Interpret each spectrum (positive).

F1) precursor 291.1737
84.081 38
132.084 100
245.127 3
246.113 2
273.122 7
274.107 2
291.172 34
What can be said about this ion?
C13H27N2O3S+; most likely C13H26N2O3S as [M+H]+. No structure assigned. Likely class: Carboxylic acids and derivatives. This scan alone may not settle the call. (p = 0.92). Retention time: 217 s.
Annotated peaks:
- 84.081: C5H10N+
- 132.084: C6H14NS+
- 291.172: precursor

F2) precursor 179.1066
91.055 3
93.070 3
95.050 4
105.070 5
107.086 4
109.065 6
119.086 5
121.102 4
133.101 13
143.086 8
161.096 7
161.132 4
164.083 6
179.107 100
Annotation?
Mass differences fit H2O to 161.096, 2 H2O to 143.086, C2H4O2 to 119.086. By mass alone: 161.096 C11H13O+, 119.086 C9H11+, 109.065 C7H9O+, 107.086 C8H11+, 105.070 C8H9+, 95.050 C6H7O+, 93.070 C7H9+, 91.055 C7H7+. Retention time: 462 s.

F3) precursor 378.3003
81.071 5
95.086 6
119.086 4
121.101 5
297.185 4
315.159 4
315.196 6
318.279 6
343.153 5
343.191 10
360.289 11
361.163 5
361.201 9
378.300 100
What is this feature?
Composition C23H40NO3+; not identified further. Retention time: 546 s.

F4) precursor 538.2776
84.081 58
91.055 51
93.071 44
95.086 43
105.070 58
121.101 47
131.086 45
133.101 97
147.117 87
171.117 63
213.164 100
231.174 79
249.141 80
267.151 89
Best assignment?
By mass alone: 171.117 C13H15+, 147.117 C11H15+, 131.086 C10H11+, 105.070 C8H9+, 95.086 C7H11+, 93.071 C7H9+, 91.055 C7H7+, 84.081 C5H10N+. Candidate ion formulas, none certain: C24H45NO10P+ (100% of fragment height). Retention time: 566 s.

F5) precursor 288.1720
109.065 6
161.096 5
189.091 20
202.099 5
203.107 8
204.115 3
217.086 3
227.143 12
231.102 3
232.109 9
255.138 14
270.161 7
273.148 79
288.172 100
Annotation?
Reads as calcium adduct ion (CaC12H28N2O3+). (p = 0.51). Retention time: 609 s.

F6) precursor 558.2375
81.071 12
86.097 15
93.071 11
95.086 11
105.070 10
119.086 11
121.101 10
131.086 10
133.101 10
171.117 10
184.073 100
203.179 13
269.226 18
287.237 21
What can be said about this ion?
By mass alone: 171.117 C13H15+, 131.086 C10H11+, 119.086 C9H11+, 105.070 C8H9+, 95.086 C7H11+, 93.071 C7H9+, 86.097 C5H12N+, 81.071 C6H9+. Retention time: 619 s.

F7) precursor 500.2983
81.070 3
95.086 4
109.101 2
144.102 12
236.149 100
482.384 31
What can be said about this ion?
Best ion formula, uncertain: C22H47NO9P+. This ion alone may not settle the call. (p = 0.85). Retention time: 637 s.
Annotated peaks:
- 95.086: C7H11+
- 236.149: C10H22NO5+

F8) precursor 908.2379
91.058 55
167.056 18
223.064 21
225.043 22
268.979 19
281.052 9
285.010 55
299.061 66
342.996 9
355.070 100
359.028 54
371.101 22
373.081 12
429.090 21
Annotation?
Likely siloxane background ion. (p = 0.95). Retention time: 752 s.

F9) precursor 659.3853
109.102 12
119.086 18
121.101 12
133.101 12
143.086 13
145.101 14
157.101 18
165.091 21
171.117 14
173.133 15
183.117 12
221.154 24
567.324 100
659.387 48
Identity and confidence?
By mass alone: 173.133 C13H17+, 171.117 C13H15+, 157.101 C12H13+, 143.086 C11H11+, 119.086 C9H11+, 109.102 C8H13+. Candidate ion formulas, none certain: C41H56O5P+ (100% of fragment height). Retention time: 771 s.

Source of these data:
Source given for the study: environmental samples
Acquired on: Q Exactive
Preparation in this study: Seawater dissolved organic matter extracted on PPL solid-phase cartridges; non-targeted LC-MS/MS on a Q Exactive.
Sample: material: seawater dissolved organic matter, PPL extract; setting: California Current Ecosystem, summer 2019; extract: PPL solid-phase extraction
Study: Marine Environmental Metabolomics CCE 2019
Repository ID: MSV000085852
